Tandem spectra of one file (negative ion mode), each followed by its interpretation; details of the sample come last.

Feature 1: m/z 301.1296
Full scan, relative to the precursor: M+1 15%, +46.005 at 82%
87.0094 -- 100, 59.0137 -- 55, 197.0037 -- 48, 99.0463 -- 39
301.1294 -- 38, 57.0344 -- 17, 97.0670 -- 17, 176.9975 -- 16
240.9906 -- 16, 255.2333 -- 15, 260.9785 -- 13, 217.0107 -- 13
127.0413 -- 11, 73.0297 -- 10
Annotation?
Best ion formula, uncertain: C14H21O7-. Retention 1441 s. CE 30.
Fragment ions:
m/z 57.0344 C3H5O-
m/z 59.0137 C2H3O2-
m/z 73.0297 C3H5O2-
m/z 87.0094 C3H3O3-
m/z 301.1294 precursor

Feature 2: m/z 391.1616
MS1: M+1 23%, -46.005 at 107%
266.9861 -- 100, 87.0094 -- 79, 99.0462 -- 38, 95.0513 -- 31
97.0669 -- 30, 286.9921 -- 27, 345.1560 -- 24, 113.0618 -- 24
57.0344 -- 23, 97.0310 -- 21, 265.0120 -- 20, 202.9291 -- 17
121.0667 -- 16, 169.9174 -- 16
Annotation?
Neutral losses: CH2O2 to 345.1560. By mass alone: 121.0667 C8H9O-, 87.0094 C3H3O3-, 57.0344 C3H5O-. Retention 1434 s. CE 30.

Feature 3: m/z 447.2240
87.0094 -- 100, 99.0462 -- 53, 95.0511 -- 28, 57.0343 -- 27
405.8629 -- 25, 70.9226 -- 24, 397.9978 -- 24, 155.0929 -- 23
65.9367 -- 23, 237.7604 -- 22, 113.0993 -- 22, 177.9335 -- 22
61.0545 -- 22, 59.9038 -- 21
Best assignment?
Best ion formula, uncertain: C21H35O10-. The spectrum may be mixed. Retention 1440 s. CE 30.

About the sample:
Organism: Homo sapiens
MS platform: Thermo Q Exactive Orbitrap
Preparation in this study: Cells scraped, lipids extracted with methanol/MTBE/water, upper phase dried; reversed-phase C18 LC on Thermo Q Exactive Orbitrap with positive/negative polarity switching.
Strain: MiaPaCa-2
Material: pancreatic cancer cells
Extract: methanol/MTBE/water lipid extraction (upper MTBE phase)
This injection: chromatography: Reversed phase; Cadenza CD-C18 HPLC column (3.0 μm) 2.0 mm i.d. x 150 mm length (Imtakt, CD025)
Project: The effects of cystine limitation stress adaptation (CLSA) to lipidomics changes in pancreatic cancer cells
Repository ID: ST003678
